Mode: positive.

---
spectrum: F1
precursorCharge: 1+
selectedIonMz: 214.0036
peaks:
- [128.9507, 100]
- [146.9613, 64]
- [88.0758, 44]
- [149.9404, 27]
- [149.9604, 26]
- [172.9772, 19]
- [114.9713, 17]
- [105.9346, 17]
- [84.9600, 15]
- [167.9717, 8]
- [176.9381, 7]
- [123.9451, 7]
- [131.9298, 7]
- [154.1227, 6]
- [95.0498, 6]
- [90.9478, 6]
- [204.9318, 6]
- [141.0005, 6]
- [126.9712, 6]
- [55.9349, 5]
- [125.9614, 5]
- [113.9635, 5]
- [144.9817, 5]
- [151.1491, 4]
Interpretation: Reads as inorganic or metal-containing ion. tR 0.3 min.

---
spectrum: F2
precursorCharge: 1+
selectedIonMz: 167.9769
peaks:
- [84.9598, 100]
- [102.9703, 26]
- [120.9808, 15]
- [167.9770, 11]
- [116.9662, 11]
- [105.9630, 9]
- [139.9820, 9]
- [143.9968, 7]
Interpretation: Reads as inorganic or metal-containing ion. tR 0.2 min.

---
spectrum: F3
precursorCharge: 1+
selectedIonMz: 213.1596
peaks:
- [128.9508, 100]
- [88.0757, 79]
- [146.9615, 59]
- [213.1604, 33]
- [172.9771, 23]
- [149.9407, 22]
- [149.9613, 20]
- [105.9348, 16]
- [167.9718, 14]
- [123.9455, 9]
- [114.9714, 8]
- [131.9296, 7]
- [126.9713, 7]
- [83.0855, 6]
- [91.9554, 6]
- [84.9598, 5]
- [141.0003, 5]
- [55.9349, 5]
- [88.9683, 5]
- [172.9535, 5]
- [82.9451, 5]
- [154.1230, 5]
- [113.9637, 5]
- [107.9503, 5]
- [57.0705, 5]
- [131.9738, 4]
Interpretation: Ion formula C11H21N2O2+; adduct and structure open. This scan alone may not settle the call. Much of the strong signal is not assigned to this ion. tR 0.3 min.

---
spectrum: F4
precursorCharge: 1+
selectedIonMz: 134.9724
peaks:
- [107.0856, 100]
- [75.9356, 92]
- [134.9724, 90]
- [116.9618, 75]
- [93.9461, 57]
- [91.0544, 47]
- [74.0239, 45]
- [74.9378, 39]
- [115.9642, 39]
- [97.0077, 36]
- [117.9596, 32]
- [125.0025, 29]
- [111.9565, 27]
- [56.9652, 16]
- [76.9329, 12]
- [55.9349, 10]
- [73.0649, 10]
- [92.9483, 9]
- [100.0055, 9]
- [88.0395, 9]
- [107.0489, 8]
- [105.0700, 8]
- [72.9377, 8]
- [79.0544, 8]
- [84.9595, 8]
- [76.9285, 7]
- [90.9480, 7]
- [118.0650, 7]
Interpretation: Reads as inorganic or metal-containing ion. tR 0.3 min.

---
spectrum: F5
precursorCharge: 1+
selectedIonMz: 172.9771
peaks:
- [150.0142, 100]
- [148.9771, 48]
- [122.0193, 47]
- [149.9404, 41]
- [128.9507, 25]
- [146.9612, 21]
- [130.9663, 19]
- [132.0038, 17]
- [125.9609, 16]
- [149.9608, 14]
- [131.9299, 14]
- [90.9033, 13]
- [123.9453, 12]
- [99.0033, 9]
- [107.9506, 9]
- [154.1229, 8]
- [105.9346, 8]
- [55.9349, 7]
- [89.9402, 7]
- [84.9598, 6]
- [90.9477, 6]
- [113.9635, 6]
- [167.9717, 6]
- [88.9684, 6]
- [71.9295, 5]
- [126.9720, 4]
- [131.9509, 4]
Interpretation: Reads as inorganic or metal-containing ion. tR 0.3 min.

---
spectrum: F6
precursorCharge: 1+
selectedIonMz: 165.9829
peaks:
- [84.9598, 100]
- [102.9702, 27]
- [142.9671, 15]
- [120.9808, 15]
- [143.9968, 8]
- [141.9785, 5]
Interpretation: Reads as inorganic or metal-containing ion. tR 0.2 min.

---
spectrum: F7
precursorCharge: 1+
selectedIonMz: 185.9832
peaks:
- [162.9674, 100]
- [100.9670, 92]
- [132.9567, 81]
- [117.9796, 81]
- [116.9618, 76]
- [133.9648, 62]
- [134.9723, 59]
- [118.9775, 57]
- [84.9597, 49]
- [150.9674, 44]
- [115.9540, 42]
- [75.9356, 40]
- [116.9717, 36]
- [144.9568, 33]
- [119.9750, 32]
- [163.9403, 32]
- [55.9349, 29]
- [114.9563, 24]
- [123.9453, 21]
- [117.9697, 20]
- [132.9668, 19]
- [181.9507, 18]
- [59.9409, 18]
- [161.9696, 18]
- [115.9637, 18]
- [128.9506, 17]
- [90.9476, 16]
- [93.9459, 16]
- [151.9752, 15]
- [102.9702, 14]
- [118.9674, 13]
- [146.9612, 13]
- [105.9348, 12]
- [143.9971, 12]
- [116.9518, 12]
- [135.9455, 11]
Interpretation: Reads as inorganic or metal-containing ion. tR 0.3 min.

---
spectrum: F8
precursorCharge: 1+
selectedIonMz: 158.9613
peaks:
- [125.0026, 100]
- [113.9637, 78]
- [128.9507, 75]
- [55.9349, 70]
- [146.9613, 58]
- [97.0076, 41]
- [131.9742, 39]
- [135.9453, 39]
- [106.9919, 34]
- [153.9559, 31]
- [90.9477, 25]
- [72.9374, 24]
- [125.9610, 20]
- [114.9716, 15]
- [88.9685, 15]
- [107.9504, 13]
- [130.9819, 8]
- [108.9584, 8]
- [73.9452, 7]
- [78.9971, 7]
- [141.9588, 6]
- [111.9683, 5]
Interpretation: Reads as inorganic or metal-containing ion. tR 0.3 min.

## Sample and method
Acquired on: Q Exactive
This injection: method: C18 RP UHPLC positive, Q Exactive; run type: blank
Dataset: Neurogerm Core buffer-stored samples.
MassIVE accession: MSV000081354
